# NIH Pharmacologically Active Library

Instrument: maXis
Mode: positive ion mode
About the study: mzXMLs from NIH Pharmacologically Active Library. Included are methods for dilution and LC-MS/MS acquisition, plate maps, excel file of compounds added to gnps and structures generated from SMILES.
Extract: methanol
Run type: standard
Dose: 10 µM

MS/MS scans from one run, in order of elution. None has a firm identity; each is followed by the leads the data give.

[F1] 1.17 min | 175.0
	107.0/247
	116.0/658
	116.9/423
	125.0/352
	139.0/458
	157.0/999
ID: Reads as inorganic or metal-containing ion. A better scan would help confirm this.

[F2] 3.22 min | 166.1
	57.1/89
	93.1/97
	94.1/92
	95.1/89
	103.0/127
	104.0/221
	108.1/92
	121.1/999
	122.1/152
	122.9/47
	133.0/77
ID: Likely formula C9H15N3 ([M+H]+, ion C9H16N3+).
Structure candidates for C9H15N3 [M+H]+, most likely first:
  0.49 N',N'-dimethyl-N-pyridin-2-ylethane-1,2-diamine, CN(C)CCNc1ccccn1
  0.03 Triampyzine, Cc1nc(C)c(N(C)C)nc1C
  0.48 something else

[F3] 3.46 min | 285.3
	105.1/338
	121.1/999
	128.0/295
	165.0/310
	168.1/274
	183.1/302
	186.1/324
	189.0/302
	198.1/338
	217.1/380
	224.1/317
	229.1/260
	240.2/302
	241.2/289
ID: Best ion formula, uncertain: C18H37O2+. A better scan would help confirm this.

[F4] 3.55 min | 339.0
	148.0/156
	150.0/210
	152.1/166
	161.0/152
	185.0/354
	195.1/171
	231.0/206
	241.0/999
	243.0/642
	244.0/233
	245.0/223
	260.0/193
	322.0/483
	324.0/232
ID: Likely chlorthalidone, NS(=O)(=O)c1cc(C2(O)NC(=O)c3ccccc32)ccc1Cl (C14H11ClN2O4S, [M+H]+).
Structure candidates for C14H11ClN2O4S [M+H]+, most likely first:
  0.77 chlorthalidone, NS(=O)(=O)c1cc(C2(O)NC(=O)c3ccccc32)ccc1Cl
  0.03 2-(4-chloro-3-sulfamoylbenzoyl)benzamide, NC(=O)c1ccccc1C(=O)c1ccc(Cl)c(S(N)(=O)=O)c1 (in silico)
  0.20 something else

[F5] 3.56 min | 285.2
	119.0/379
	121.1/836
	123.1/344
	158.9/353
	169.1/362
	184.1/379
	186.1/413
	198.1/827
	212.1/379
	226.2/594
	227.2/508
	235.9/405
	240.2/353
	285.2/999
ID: Best ion formula, uncertain: C18H25N2O+. A better scan would help confirm this.

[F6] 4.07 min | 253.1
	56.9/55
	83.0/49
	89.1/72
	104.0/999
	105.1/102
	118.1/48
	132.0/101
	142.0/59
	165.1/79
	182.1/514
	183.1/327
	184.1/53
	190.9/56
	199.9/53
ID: [M+H]+ of C15H12N2O2; best candidate, uncertain: phenytoin, O=C1NC(=O)C(c2ccccc2)(c2ccccc2)N1.
Structure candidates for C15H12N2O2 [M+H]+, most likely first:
  0.61 phenytoin, O=C1NC(=O)C(c2ccccc2)(c2ccccc2)N1
  0.39 something else

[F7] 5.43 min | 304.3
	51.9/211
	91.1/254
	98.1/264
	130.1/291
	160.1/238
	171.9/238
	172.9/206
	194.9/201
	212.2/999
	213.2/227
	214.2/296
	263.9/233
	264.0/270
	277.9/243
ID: Tentatively Benzododecinium, CCCCCCCCCCCC[N+](C)(C)Cc1ccccc1 or a related isomer (C21H38N, [M]+).

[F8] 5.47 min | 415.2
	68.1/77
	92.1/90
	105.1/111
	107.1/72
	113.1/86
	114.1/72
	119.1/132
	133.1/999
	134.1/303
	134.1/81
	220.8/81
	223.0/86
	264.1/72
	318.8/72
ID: Likely formula C22H32O6 ([M+Na]+, ion C22H32NaO6+). A better scan would help confirm this.
Structure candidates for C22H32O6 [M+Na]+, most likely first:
  0.24 CC(=O)OCC(=CC(=O)O)CCC1C(C=O)=CC(O)C2C(C)(C)CCCC12C
  0.76 something else

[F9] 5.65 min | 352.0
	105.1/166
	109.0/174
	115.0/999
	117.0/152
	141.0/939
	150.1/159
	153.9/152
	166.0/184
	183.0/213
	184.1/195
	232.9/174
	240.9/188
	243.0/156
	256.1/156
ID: [M+H]+ of C14H13N3O4S2; best candidate, uncertain: Meloxicam, Cc1cnc(NC(=O)C2=C(O)c3ccccc3S(=O)(=O)N2C)s1.
Structure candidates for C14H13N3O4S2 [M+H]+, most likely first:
  0.75 Meloxicam, Cc1cnc(NC(=O)C2=C(O)c3ccccc3S(=O)(=O)N2C)s1
  0.03 Cc1csc(NC(=O)C2=C(O)c3ccccc3S(=O)(=O)N2C)n1
  0.22 something else

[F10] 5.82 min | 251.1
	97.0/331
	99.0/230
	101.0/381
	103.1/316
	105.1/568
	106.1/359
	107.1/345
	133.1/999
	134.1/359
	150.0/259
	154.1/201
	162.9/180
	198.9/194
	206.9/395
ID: Best ion formula, uncertain: C14H19O4+. A better scan would help confirm this.

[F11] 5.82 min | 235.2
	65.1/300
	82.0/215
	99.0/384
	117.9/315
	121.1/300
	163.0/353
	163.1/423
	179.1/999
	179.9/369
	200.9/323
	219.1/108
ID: Best ion formula, uncertain: C15H23O2+. A better scan would help confirm this.

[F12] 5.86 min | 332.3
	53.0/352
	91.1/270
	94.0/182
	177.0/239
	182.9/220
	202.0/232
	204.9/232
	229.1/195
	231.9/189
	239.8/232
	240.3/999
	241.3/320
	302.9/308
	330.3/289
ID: Best ion formula, uncertain: C23H42N+.

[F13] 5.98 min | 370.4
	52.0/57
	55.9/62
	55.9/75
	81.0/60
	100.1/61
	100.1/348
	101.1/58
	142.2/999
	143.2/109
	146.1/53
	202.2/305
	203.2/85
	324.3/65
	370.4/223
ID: Best ion formula, uncertain: C23H48NO2+. A better scan would help confirm this.

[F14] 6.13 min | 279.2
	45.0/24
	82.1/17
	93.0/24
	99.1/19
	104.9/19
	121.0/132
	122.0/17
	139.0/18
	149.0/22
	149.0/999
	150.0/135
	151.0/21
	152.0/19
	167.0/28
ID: Likely formula C16H22O4 ([M+H]+, ion C16H23O4+). A better scan would help confirm this.
Structure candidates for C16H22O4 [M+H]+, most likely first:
  0.21 Dibutyl phthalate, CCCCOC(=O)c1ccccc1C(=O)OCCCC
  0.03 Diisobutyl phthalate, CC(C)COC(=O)c1ccccc1C(=O)OCC(C)C
  0.03 Butyl isobutyl phthalate, CCCCOC(=O)c1ccccc1C(=O)OCC(C)C
  0.73 something else

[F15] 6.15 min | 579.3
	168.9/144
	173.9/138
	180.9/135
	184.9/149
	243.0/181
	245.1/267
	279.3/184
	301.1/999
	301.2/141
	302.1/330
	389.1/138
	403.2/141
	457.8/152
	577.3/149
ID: Best ion formula, uncertain: C32H44NaO8+. A better scan would help confirm this.
